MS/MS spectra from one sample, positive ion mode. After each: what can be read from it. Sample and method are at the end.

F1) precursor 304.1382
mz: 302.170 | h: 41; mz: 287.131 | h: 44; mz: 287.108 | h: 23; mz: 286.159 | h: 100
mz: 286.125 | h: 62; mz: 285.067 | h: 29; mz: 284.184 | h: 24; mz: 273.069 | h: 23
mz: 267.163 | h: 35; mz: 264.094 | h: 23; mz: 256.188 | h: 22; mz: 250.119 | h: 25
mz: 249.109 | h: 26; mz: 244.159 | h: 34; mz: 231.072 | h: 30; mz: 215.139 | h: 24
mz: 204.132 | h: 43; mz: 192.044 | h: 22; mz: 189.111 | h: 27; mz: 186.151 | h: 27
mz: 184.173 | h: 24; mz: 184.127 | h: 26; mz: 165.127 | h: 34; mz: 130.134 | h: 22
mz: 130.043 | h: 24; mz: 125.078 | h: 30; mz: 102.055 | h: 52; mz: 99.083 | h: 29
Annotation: By mass alone: 130.134 C6H16N3+, 102.055 C4H8NO2+. No confident formula. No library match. It comes off at 2.4 min.

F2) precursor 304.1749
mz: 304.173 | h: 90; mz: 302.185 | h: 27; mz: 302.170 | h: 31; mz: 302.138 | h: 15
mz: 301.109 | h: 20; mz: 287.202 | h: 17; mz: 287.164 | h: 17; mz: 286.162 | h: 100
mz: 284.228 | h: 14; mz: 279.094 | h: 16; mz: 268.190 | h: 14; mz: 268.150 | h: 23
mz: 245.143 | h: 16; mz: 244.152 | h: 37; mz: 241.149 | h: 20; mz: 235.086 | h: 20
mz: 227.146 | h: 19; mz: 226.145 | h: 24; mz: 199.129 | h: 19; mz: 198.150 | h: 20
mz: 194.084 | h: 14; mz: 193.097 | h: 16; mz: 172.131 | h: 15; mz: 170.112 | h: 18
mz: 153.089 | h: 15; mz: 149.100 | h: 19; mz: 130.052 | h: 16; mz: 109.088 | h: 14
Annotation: Precursor loses C5H8O4 to 172.131. No confident formula. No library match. It comes off at 2.4 min.

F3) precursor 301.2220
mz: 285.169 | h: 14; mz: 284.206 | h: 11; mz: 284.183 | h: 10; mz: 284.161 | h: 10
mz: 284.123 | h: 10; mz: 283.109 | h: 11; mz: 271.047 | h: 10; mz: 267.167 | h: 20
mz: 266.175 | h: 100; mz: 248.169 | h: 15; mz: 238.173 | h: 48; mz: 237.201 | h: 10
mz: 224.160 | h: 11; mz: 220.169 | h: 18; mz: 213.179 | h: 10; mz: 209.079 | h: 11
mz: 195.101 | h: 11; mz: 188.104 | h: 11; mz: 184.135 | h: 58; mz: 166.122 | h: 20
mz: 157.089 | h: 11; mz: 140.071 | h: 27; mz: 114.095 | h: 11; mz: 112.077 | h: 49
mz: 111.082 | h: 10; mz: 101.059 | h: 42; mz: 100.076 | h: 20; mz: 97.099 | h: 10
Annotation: By mass alone: 112.077 C6H10NO+, 111.082 C7H11O+. No confident formula. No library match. It comes off at 2.5 min.

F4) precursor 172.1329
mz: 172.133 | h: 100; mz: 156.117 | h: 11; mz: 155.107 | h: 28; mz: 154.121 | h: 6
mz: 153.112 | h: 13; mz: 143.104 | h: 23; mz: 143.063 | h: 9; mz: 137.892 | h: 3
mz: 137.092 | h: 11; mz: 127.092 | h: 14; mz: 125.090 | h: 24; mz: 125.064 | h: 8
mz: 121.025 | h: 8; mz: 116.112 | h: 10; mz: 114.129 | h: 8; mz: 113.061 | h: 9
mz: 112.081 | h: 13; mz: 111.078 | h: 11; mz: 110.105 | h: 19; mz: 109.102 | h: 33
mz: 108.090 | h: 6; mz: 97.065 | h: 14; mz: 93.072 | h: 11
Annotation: Composition C9H18NO2+; not identified further. It comes off at 2.7 min.

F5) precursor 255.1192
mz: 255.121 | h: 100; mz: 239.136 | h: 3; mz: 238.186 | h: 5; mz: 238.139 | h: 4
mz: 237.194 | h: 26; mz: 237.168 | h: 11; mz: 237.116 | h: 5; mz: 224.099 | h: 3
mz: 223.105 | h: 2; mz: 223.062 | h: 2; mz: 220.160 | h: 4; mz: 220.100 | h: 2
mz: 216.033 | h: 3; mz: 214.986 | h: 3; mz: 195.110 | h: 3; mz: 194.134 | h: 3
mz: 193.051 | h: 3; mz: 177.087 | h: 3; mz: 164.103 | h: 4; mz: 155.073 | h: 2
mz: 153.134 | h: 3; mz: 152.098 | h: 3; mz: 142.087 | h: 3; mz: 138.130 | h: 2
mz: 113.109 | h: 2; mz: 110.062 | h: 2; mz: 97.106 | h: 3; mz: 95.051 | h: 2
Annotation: Composition C11H20NaO5+; not identified further. This ion alone may not settle the call. It comes off at 3.0 min.

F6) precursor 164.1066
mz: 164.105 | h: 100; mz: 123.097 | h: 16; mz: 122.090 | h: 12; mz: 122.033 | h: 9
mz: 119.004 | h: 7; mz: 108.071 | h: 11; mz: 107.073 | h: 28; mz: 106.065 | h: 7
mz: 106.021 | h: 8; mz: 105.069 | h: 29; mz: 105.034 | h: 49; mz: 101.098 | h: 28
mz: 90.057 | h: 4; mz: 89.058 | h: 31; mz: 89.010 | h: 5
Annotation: Precursor loses C3H9N to 105.034. By mass alone: 90.057 C3H8NO2+. No confident formula. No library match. It comes off at 3.0 min.

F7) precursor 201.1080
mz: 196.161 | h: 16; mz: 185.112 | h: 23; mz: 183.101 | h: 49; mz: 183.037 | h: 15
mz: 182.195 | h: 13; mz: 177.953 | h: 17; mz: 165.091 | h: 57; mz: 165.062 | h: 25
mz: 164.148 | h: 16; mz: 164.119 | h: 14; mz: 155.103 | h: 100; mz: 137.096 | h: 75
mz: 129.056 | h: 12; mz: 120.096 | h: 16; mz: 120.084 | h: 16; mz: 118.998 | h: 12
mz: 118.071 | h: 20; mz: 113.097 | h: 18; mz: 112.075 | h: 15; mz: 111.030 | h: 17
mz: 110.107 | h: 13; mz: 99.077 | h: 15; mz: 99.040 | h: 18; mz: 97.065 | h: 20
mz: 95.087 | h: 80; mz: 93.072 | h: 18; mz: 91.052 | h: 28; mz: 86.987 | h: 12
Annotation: Precursor loses CH2O2 to 155.103. By mass alone: 95.087 C7H11+. No confident formula. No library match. It comes off at 3.4 min.

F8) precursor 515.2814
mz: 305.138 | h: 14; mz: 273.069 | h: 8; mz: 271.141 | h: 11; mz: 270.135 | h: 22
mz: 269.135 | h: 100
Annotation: Tentatively 9-(3-hydroxypropoxy)-9-oxononanoic acid, O=C(O)CCCCCCCC(=O)OCCCO (C12H22O5, [2M+Na]+). This ion alone may not settle the call. (p = 0.58). It comes off at 3.5 min.

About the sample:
Sample origin: Homo sapiens
Instrument: maXis
Preparation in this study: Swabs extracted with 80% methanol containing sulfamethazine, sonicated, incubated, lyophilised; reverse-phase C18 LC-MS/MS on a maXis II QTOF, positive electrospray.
This injection: treatment: decomposition of donor body outdoors; material: skin swab; method: reverse phase C18, positive ESI, maXis II; clinical group: deceased; extract: 80% methanol
Project: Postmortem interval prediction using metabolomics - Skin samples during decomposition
